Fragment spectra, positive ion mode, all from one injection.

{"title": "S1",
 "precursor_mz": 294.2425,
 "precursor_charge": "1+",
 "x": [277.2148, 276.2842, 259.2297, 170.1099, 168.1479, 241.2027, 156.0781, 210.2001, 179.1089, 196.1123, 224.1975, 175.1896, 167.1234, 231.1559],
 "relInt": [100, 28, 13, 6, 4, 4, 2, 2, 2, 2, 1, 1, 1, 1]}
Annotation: The ion is C18H32NO2+. This scan alone may not settle the call. Observed at 3.9 min.

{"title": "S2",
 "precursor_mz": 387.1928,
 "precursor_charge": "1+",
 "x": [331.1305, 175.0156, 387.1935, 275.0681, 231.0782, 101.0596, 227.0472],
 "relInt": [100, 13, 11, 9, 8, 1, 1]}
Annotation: Precursor loses C4H8 to 331.1305. Candidate ion formulas, none certain: C19H32O6P+ (100% of fragment height). Observed at 4.5 min.

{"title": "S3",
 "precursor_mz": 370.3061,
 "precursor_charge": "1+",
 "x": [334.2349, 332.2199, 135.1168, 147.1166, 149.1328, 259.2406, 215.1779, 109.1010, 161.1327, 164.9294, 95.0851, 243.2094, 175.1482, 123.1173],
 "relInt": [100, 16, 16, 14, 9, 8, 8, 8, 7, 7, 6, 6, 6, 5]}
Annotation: By mass alone: 161.1327 C12H17+, 149.1328 C11H17+, 147.1166 C11H15+, 135.1168 C10H15+, 123.1173 C9H15+, 109.1010 C8H13+, 95.0851 C7H11+. Observed at 3.9 min.

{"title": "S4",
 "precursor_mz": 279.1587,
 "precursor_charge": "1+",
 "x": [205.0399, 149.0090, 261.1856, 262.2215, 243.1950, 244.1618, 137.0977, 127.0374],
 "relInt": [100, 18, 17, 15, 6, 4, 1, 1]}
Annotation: The ion is C16H23O4+. This scan alone may not settle the call. Some main peaks are unassigned, so the spectrum may be mixed. Observed at 4.4 min.

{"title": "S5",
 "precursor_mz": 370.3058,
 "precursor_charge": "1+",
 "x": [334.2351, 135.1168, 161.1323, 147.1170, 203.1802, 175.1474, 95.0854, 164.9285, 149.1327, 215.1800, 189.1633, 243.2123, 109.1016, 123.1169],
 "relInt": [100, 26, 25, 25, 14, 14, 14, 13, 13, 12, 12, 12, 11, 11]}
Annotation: By mass alone: 161.1323 C12H17+, 149.1327 C11H17+, 147.1170 C11H15+, 135.1168 C10H15+, 123.1169 C9H15+, 109.1016 C8H13+, 95.0854 C7H11+. Observed at 4.1 min.

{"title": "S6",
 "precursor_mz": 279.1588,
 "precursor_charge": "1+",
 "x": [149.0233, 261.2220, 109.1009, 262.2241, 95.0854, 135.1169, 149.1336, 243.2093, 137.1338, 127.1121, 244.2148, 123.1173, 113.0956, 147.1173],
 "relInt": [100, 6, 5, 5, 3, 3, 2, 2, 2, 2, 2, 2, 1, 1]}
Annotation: Ion C16H23O4+, likely [M+H]+ of C16H22O4; structure open. Likely class: Benzene and substituted derivatives. Confidence 0.97. Observed at 3.9 min.
Assigned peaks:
  109.1009 C8H13+
  149.0233 C8H5O3+
Structure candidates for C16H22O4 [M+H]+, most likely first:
  Dibutyl phthalate, CCCCOC(=O)c1ccccc1C(=O)OCCCC, p=0.30
  Diisobutyl phthalate, CC(C)COC(=O)c1ccccc1C(=O)OCC(C)C, p=0.07
  MEHP, CCCCC(CC)COC(=O)c1ccccc1C(=O)O, p=0.05
  something else, p=0.58

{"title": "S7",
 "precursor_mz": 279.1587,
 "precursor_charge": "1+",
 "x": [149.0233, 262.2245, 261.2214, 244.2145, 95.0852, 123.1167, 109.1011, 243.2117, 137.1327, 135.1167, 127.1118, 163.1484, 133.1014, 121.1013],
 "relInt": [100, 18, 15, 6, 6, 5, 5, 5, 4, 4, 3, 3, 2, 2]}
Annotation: Ion C16H23O4+, likely [M+H]+ of C16H22O4; structure open. Likely class: Benzene and substituted derivatives. Confidence 0.94. Observed at 4.4 min.
Assigned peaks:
  95.0852 C7H11+
  109.1011 C8H13+
  123.1167 C9H15+
  137.1327 C10H17+
  149.0233 C8H5O3+
Structure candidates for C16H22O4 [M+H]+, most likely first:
  Dibutyl phthalate, CCCCOC(=O)c1ccccc1C(=O)OCCCC, p=0.30
  Diisobutyl phthalate, CC(C)COC(=O)c1ccccc1C(=O)OCC(C)C, p=0.07
  MEHP, CCCCC(CC)COC(=O)c1ccccc1C(=O)O, p=0.05
  something else, p=0.58

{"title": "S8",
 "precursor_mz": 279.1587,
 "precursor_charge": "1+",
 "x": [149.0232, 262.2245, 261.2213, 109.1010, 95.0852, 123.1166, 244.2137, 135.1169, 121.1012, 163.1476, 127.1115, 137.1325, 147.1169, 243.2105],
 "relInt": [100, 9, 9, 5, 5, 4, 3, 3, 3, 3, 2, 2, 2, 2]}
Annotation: Ion C16H23O4+, likely [M+H]+ of C16H22O4; structure open. Likely class: Benzene and substituted derivatives. Confidence 0.96. Observed at 4.3 min.
Assigned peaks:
  95.0852 C7H11+
  109.1010 C8H13+
  149.0232 C8H5O3+
Structure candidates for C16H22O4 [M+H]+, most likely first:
  Dibutyl phthalate, CCCCOC(=O)c1ccccc1C(=O)OCCCC, p=0.30
  Diisobutyl phthalate, CC(C)COC(=O)c1ccccc1C(=O)OCC(C)C, p=0.07
  MEHP, CCCCC(CC)COC(=O)c1ccccc1C(=O)O, p=0.05
  something else, p=0.58

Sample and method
Organism: Homo sapiens
Extract: modified Folch chloroform/methanol
Method: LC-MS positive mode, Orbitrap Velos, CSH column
Material: plasma
Project: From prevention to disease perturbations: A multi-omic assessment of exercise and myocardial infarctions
